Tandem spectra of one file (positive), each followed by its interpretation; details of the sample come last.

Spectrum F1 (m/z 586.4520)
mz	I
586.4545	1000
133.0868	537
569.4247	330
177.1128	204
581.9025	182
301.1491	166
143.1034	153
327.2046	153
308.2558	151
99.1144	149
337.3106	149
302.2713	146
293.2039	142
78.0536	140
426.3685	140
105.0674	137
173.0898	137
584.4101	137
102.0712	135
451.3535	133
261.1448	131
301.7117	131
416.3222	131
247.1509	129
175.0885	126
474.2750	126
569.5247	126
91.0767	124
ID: Tentative composition C29H64NO10+. This scan alone may not settle the call. tR 6.5 min.

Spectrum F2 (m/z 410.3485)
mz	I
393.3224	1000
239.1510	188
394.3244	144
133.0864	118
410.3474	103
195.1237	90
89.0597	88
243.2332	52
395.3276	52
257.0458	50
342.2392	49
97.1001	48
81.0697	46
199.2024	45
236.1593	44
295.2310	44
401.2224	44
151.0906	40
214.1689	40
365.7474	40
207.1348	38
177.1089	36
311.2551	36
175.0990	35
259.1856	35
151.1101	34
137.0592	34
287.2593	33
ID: Tentative composition C21H48NO6+. This scan alone may not settle the call. tR 6.5 min.
Peaks:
  81.0697: C6H9+
  393.3224: C21H45O6+
  410.3474: C21H48NO6+ precursor
Possible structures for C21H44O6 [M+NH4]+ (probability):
  0.24 2-[2-[2-[2-(2-undecoxyethoxy)ethoxy]ethoxy]ethoxy]ethanol, CCCCCCCCCCCOCCOCCOCCOCCOCCO
  0.03 CCCCCC(CC)CCCOCCOCCOCCOCCOCCO
  0.73 not listed

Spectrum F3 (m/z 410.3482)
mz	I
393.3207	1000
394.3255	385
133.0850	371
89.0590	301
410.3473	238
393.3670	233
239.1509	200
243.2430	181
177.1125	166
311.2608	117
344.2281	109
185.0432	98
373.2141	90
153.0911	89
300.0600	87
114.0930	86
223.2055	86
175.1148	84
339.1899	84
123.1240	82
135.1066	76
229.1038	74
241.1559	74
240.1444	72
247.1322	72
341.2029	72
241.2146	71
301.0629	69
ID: Tentative composition C21H48NO6+. This scan alone may not settle the call. tR 6.5 min.
Peaks:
  153.0911: C9H13O2+
  223.2055: C15H27O+
  240.1444: C9H22NO6+
  393.3207: C21H45O6+
  410.3473: C21H48NO6+ precursor
Possible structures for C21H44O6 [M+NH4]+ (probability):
  0.24 2-[2-[2-[2-(2-undecoxyethoxy)ethoxy]ethoxy]ethoxy]ethanol, CCCCCCCCCCCOCCOCCOCCOCCOCCO
  0.03 CCCCCC(CC)CCCOCCOCCOCCOCCOCCO
  0.73 not listed

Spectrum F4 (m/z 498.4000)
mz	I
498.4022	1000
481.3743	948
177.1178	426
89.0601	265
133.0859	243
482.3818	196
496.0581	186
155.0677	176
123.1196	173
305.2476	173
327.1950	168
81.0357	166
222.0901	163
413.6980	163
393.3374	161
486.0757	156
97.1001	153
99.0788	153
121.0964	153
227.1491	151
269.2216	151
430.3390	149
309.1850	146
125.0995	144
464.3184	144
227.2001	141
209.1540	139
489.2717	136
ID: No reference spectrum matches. No confident formula. Precursor loses NH3 to 481.3743. Fragments with one fitting formula: 133.0859 C6H13O3+, 89.0601 C4H9O2+. Often a marker: 133.0859 (polyethylene glycol unit), 89.0601 (polyethylene glycol unit); isomers are possible. tR 6.5 min.

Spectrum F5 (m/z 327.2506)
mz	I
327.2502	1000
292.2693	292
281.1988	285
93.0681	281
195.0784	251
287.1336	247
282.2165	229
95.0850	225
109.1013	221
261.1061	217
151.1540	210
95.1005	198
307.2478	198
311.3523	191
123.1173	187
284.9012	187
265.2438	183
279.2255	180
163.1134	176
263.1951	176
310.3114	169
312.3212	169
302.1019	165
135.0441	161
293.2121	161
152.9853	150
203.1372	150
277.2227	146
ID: Tentative composition C17H36NaO4+. This ion alone may not settle the call. Some main peaks are unassigned, so the spectrum may be mixed. tR 6.6 min.

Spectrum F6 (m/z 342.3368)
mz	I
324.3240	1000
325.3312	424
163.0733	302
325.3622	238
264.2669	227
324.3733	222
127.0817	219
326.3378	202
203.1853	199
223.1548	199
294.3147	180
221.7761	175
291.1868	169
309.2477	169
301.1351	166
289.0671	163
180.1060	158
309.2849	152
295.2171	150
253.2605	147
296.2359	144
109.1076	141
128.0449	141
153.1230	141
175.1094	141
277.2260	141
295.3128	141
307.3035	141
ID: Tentative composition C21H44NO2+. Some main peaks are unassigned, so the spectrum may be mixed. tR 6.6 min.

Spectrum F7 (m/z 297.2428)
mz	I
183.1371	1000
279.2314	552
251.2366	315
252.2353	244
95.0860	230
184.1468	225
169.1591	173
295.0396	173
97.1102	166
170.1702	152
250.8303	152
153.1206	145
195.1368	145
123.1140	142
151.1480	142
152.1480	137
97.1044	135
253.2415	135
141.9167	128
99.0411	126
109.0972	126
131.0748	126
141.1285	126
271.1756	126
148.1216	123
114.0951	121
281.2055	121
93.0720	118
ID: Ion formula C18H33O3+; adduct and structure open. Some main peaks are unassigned, so the spectrum may be mixed. tR 6.6 min.

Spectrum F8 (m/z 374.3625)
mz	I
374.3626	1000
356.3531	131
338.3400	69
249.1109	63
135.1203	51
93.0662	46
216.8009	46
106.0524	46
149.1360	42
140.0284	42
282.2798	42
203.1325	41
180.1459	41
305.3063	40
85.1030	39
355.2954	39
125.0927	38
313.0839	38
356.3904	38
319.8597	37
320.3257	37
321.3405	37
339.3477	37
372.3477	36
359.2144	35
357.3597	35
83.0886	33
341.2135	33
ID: Tentative composition C22H48NO3+. tR 6.7 min.

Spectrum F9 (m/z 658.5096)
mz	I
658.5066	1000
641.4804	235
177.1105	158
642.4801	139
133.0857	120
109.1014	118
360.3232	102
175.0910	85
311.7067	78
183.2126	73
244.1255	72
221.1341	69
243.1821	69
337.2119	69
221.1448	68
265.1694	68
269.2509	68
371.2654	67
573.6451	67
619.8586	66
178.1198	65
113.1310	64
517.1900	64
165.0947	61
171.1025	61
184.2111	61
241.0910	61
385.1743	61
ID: Tentative composition C33H72NO11+. This scan alone may not settle the call. tR 6.9 min.

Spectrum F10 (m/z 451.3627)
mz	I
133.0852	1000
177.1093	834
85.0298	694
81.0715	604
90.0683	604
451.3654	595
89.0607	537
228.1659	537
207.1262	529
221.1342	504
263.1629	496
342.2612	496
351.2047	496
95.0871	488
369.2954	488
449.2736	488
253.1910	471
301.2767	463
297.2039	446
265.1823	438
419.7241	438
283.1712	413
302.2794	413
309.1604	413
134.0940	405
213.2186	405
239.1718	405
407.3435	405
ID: Tentative composition C24H51O7+. This scan alone may not settle the call. Some main peaks are unassigned, so the spectrum may be mixed. tR 6.9 min.

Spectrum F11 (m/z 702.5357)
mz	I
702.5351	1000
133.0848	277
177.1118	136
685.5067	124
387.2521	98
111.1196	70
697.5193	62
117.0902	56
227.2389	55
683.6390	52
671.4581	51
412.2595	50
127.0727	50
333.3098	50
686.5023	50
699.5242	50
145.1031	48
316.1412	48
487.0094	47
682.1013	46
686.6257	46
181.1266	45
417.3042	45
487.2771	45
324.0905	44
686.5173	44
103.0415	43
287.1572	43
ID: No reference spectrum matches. No confident formula. Precursor loses NH3 to 685.5067. tR 7.0 min.

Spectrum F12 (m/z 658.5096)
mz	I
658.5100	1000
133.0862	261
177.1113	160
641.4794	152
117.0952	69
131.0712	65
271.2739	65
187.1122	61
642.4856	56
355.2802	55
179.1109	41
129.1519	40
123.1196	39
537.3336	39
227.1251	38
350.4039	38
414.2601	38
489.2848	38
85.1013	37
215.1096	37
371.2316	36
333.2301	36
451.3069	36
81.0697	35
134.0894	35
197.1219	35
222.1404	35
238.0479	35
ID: Tentative composition C33H72NO11+. This scan alone may not settle the call. tR 7.0 min.

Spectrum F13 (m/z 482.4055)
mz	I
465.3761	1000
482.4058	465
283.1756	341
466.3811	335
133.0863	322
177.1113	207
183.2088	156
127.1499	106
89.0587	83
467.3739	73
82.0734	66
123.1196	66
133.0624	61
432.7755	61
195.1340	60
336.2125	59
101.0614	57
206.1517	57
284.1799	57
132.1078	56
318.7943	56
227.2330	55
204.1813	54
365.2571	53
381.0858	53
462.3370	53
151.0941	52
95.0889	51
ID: Ion formula C25H56NO7+; adduct and structure open. This scan alone may not settle the call. tR 7.0 min.

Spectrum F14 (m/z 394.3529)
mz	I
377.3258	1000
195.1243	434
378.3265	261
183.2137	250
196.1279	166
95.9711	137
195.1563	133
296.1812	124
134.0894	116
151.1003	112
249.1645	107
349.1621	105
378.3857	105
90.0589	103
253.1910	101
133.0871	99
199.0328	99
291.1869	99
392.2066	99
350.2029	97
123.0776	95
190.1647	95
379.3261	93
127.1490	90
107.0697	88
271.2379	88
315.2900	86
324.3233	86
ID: Tentative composition C21H48NO5+. This scan alone may not settle the call. tR 7.0 min.

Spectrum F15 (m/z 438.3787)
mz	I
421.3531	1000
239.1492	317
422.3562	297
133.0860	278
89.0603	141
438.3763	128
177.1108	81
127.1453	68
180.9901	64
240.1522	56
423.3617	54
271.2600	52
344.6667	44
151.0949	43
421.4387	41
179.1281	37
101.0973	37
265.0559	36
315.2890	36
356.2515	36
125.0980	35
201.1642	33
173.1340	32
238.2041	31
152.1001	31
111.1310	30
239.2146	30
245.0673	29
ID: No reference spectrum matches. No confident formula. Fragments with one fitting formula: 133.0860 C6H13O3+, 89.0603 C4H9O2+. Often a marker: 133.0860 (polyethylene glycol unit); isomers are possible. tR 7.0 min.

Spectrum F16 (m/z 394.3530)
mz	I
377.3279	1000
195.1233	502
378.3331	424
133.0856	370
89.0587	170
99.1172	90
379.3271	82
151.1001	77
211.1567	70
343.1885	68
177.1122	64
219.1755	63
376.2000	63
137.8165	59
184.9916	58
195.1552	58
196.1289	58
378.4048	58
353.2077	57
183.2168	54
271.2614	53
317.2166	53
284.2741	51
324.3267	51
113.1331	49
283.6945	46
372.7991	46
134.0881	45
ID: Tentative composition C21H48NO5+. This scan alone may not settle the call. tR 7.1 min.

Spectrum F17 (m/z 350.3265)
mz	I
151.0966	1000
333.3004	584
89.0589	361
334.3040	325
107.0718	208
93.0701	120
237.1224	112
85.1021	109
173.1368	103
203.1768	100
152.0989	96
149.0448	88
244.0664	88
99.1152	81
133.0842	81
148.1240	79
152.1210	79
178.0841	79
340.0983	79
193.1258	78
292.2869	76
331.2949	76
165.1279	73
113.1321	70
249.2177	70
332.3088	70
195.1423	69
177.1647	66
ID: Likely formula C19H40O4 ([M+NH4]+, ion C19H44NO4+). Class: Organooxygen compounds. tR 7.1 min.
Peaks:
  85.1021: C6H13+
  93.0701: C7H9+
  113.1321: C8H17+
  151.0966: C6H15O4+
  165.1279: C11H17O+
  177.1647: C13H21+
  333.3004: C19H41O4+
Possible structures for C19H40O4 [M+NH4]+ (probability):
  0.45 2-[2-(2-tridecoxyethoxy)ethoxy]ethanol, CCCCCCCCCCCCCOCCOCCOCCO
  0.55 not listed

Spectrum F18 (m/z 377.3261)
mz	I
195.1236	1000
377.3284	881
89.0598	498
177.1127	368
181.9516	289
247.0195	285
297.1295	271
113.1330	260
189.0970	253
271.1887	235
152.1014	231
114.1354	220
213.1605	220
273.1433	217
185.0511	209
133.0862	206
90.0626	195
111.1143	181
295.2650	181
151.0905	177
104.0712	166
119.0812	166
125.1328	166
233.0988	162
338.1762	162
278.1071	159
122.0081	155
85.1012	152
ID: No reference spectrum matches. No confident formula. Fragments with one fitting formula: 133.0862 C6H13O3+, 125.1328 C9H17+, 119.0812 C4H11N2O2+, 113.1330 C8H17+, 104.0712 C4H10NO2+, 89.0598 C4H9O2+, 85.1012 C6H13+. Often a marker: 133.0862 (polyethylene glycol unit), 89.0598 (polyethylene glycol unit); isomers are possible. tR 7.1 min.

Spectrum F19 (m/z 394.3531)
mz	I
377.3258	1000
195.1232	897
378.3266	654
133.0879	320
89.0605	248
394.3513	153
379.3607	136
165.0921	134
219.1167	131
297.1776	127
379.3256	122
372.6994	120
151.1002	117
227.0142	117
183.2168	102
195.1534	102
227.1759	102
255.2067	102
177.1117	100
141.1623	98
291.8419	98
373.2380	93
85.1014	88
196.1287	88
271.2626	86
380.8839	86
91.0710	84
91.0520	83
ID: Tentative composition C21H48NO5+. tR 7.1 min.

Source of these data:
Source: Homo sapiens
MS platform: maXis
Run details: method: C18 reverse phase, ESI positive, maXis; extract: ethanol-water (1:1); clinical group: healthy; material: skin swab
Title: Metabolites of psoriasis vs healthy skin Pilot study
